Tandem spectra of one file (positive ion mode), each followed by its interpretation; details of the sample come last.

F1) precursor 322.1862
81.070|5 = C6H9+ / 91.054|4 / 93.070|7 = C7H9+ / 95.086|5 = C7H11+ / 97.065|6 = C6H9O+ / 99.044|4 / 101.060|4 = C5H9O2+ / 107.086|4 = C8H11+ / 109.101|5 = C8H13+ / 113.060|6 = C6H9O2+ / 115.076|10 = C6H11O2+ / 127.075|4 = C7H11O2+ / 129.018|4 = C5H5O4+ / 133.101|6 = C10H13+ / 135.081|4 / 151.112|5 = C10H15O+ / 152.071|4 / 157.050|100 = C7H9O4+ / 173.117|7 = C9H17O3+ / 193.124|4 / 199.170|4 = C12H23O2+ / 203.091|27 = C9H15O5+ / 229.144|5 = C12H21O4+ (loss of C2H7NO3) / 259.133|4 / 263.041|4 / 304.194|4 / 304.229|4 / 304.264|6
Annotation: Likely formula C14H24O7 ([M+NH4]+, ion C14H28NO7+). RT = 7.0 min

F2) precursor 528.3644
89.060|6 / 99.044|9 = C5H7O2+ / 99.080|2 / 103.039|5 = C4H7O3+ / 109.101|5 = C8H13+ / 133.086|4 / 137.096|2 / 153.139|6 = C9H17N2+ / 154.123|100 = C9H16NO+ / 168.138|4 / 170.118|7 = C9H16NO2+ / 171.149|78 = C9H19N2O+ / 172.133|5 = C9H18NO2+ / 185.165|3 / 305.222|13 = C18H29N2O2+ / 306.207|6 = C18H28NO3+ / 323.233|26 = C18H31N2O3+ / 324.217|3 / 341.244|53 = C18H33N2O4+
Annotation: Likely formula C27H49N3O7 ([M+H]+, ion C27H50N3O7+). A better scan would help confirm this. RT = 6.7 min

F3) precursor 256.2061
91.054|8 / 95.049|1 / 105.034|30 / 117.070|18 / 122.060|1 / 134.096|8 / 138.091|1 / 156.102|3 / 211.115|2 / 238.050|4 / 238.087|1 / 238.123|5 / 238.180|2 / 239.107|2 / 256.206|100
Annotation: Tentative composition C18H26N+. Possibly formed in the source. RT = 6.9 min

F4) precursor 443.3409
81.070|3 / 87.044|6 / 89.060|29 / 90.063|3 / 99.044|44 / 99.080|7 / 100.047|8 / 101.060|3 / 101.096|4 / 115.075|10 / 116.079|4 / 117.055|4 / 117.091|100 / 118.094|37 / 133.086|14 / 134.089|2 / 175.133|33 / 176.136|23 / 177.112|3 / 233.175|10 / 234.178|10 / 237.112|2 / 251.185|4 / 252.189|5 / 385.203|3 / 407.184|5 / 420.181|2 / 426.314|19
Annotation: [M+NH4]+ of C21H44O8; a weak lead is PPG (7), CC(O)COC(C)COC(C)COC(C)COC(C)COC(C)COC(C)CO or something close to it. The selected precursor is its M+1 isotope peak. RT = 7.1 min

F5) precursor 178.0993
79.054|4 = C6H7+ (loss of C2H10ClNO) / 81.070|5 = C6H9+ (loss of C2H8ClNO) / 83.049|2 / 83.086|44 = C6H11+ (loss of C2H6ClNO) / 84.081|2 / 86.060|10 = C4H8NO+ (loss of C4H9Cl) / 88.076|1 / 91.054|3 / 94.065|1 / 97.101|65 = C7H13+ (loss of CH4ClNO) / 100.076|7 = C5H10NO+ (loss of C3H7Cl) / 100.112|10 = C6H14N+ (loss of C2H3ClO) / 107.086|10 / 119.049|2 / 124.112|2 / 125.096|33 / 142.123|10 = C8H16NO+ (loss of HCl) / 178.099|100 = C8H17ClNO+ (precursor)
Annotation: Tentatively 8-chlorooctanamide, NC(=O)CCCCCCCCl (C8H16ClNO, [M+H]+). Likely class: Fatty Acyls. RT = 6.7 min.
Chance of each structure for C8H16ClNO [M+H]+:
8-chlorooctanamide, NC(=O)CCCCCCCCl, p=64%
other, p=36%

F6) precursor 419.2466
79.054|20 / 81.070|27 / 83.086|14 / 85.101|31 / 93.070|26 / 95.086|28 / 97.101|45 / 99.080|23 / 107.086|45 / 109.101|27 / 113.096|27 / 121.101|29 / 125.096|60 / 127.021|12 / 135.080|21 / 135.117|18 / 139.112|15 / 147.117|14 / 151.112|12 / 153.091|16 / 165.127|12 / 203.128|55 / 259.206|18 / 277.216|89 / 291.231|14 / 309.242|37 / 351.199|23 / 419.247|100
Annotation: By mass alone: 165.127 C11H17O+, 153.091 C9H13O2+, 151.112 C10H15O+, 147.117 C11H15+, 139.112 C9H15O+, 135.117 C10H15+, 135.080 C9H11O+, 125.096 C8H13O+, 121.101 C9H13+, 113.096 C7H13O+, 109.101 C8H13+, 107.086 C8H11+, 99.080 C6H11O+, 97.101 C7H13+, 95.086 C7H11+, 93.070 C7H9+, 85.101 C6H13+, 83.086 C6H11+, 81.070 C6H9+, 79.054 C6H7+. Ranked ion formulas (unconfirmed): C21H39O6S+ (100% of fragment height). RT = 6.8 min

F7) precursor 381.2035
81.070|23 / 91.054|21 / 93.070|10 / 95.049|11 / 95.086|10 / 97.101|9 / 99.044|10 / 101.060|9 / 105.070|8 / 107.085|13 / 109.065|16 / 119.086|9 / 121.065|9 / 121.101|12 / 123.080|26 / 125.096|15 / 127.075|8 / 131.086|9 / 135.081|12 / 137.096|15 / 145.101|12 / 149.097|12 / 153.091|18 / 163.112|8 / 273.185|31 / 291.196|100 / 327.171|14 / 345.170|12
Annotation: Mass differences fit 3 H2O to 327.171. By mass alone: 163.112 C11H15O+, 153.091 C9H13O2+, 149.097 C10H13O+, 145.101 C11H13+, 137.096 C9H13O+, 135.081 C9H11O+, 131.086 C10H11+, 127.075 C7H11O2+, 125.096 C8H13O+, 123.080 C8H11O+, 121.101 C9H13+, 121.065 C8H9O+, 119.086 C9H11+, 109.065 C7H9O+, 107.085 C8H11+, 105.070 C8H9+, 101.060 C5H9O2+, 99.044 C5H7O2+, 97.101 C7H13+, 95.086 C7H11+, 95.049 C6H7O+, 93.070 C7H9+, 91.054 C7H7+, 81.070 C6H9+. Ranked ion formulas (unconfirmed): C22H30NaO4+ (96% of fragment height). RT = 6.7 min

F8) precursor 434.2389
81.070|6 = C6H9+ / 87.044|10 = C4H7O2+ / 89.060|100 = C4H9O2+ / 95.049|8 = C6H7O+ / 99.044|18 = C5H7O2+ / 107.085|6 = C8H11+ / 123.080|7 = C8H11O+ / 125.060|6 = C7H9O2+ / 129.091|42 = C7H13O2+ / 133.086|96 = C6H13O3+ / 137.096|10 = C9H13O+ / 151.097|8 = C6H15O4+ / 153.091|6 = C9H13O2+ / 155.107|20 = C9H15O2+ / 157.050|11 = C7H9O4+ / 165.055|20 = C9H9O3+ / 167.107|46 = C10H15O2+ / 171.065|8 = C8H11O4+ / 179.107|25 = C11H15O2+ / 193.050|13 = C10H9O4+ / 209.081|41 = C11H13O4+ / 213.112|10 = C11H17O4+ / 221.117|21 = C13H17O3+ / 239.128|19 = C13H19O4+ / 249.112|8 / 267.123|34 / 293.138|6 / 399.201|11 = C20H31O8+ (loss of H2O + NH3)
Annotation: Likely formula C20H32O9 ([M+NH4]+, ion C20H36NO9+). A better scan would help confirm this. RT = 6.9 min

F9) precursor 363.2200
79.054|15 = C6H7+ / 81.070|38 = C6H9+ / 83.086|16 = C6H11+ / 91.054|15 = C7H7+ / 93.070|41 = C7H9+ / 95.086|28 = C7H11+ / 97.011|26 = C5H5S+ / 97.101|13 = C7H13+ / 105.070|13 = C8H9+ / 107.086|15 = C8H11+ / 109.101|12 = C8H13+ / 111.026|15 = C6H7S+ / 115.058|16 = C6H11S+ / 119.086|15 = C9H11+ / 121.101|18 = C9H13+ / 125.096|11 = C8H13O+ / 133.068|30 = C6H13OS+ / 135.117|14 = C10H15+ / 141.073|14 = C8H13S+ / 145.068|20 = C7H13OS+ / 147.117|18 = C11H15+ / 163.112|17 = C11H15O+ / 167.089|40 = C10H15S+ / 291.177|12 = C18H27OS+ (loss of H8O4) / 309.188|38 = C18H29O2S+ (loss of 3 H2O) / 327.199|100 = C18H31O3S+ (loss of 2 H2O) / 345.210|83 = C18H33O4S+ (loss of H2O) / 363.220|65 = C18H35O5S+ (precursor)
Annotation: Tentative composition C18H35O5S+. RT = 7.0 min

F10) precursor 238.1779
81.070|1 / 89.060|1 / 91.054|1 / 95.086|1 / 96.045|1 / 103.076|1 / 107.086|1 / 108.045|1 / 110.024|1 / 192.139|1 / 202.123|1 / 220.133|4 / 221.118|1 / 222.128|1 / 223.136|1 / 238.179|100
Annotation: The ion is C12H25NNaO2+. Another ion of the same compound would help confirm this. RT = 6.8 min

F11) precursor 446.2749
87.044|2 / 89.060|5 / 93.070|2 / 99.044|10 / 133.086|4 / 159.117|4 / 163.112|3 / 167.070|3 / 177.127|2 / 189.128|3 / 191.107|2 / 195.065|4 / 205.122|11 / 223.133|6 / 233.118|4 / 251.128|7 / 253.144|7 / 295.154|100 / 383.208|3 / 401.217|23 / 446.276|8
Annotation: Tentative composition C22H40NO8+. A better scan would help confirm this. Some main peaks are unassigned, so the spectrum may be mixed. RT = 7.1 min

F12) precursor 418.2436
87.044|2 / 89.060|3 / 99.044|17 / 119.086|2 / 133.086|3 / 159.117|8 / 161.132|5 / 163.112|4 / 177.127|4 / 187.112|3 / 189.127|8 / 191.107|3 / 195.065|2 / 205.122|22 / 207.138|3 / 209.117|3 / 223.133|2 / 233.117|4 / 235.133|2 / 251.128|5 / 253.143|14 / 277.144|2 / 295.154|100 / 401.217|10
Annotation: The ion is C20H36NO8+. Some main peaks are unassigned, so the spectrum may be mixed. RT = 7.0 min

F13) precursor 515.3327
89.060|3 / 95.086|6 = C7H11+ / 97.101|4 / 133.086|2 / 140.107|100 = C8H14NO+ / 154.123|6 = C9H16NO+ / 158.118|49 = C8H16NO2+ / 170.117|2 / 172.133|4 / 292.191|15 = C17H26NO3+ / 310.201|11 = C17H28NO4+ / 328.212|22 = C17H30NO5+
Annotation: Tentative composition C26H47N2O8+. RT = 7.0 min

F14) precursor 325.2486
81.070|20 = C6H9+ / 93.070|20 = C7H9+ / 95.086|19 = C7H11+ / 105.070|16 = C8H9+ / 107.085|15 = C8H11+ / 121.101|23 = C9H13+ / 131.086|22 = C10H11+ / 133.101|31 = C10H13+ / 135.117|24 = C10H15+ / 145.101|19 = C11H13+ / 147.117|30 = C11H15+ / 159.117|17 = C12H15+ / 161.096|25 = C11H13O+ / 163.112|14 = C11H15O+ / 171.117|22 = C13H15+ / 175.112|30 = C12H15O+ / 189.127|14 / 213.164|14 = C16H21+ / 227.180|20 = C17H23+ (loss of CH10N2O3) / 237.164|26 / 255.174|64 / 262.217|15 = C17H28NO+ (loss of CH5NO2) / 272.201|46 = C18H26NO+ (loss of 2 H2O + NH3) / 273.185|100 / 290.212|76 = C18H28NO2+ (loss of H2O + NH3) / 291.196|28 / 308.222|14 = C18H30NO3+ (loss of NH3) / 325.248|42 = C18H33N2O3+ (precursor)
Annotation: Likely formula C18H32N2O3 ([M+H]+, ion C18H33N2O3+). A better scan would help confirm this. RT = 7.0 min

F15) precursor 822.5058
81.070|6 = C6H9+ / 87.044|15 = C4H7O2+ / 89.060|67 = C4H9O2+ / 99.044|100 = C5H7O2+ / 99.081|11 = C6H11O+ / 113.096|3 / 117.055|5 = C5H9O3+ / 131.070|4 / 133.086|48 = C6H13O3+ / 143.071|3 / 143.107|5 = C8H15O2+ / 177.112|9 = C8H17O4+ / 187.133|4 / 215.128|3 / 231.159|2
Annotation: Likely formula C37H72O18 ([M+NH4]+, ion C37H76NO18+). RT = 7.2 min

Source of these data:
Source given for the study: environmental samples
Acquired on: Q Exactive
Study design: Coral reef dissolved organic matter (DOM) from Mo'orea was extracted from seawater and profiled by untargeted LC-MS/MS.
Method: Q Exactive LC-MS/MS, PPL extract
Setting: coral reef, Mo'orea
Material: seawater DOM (PPL extract)
Title: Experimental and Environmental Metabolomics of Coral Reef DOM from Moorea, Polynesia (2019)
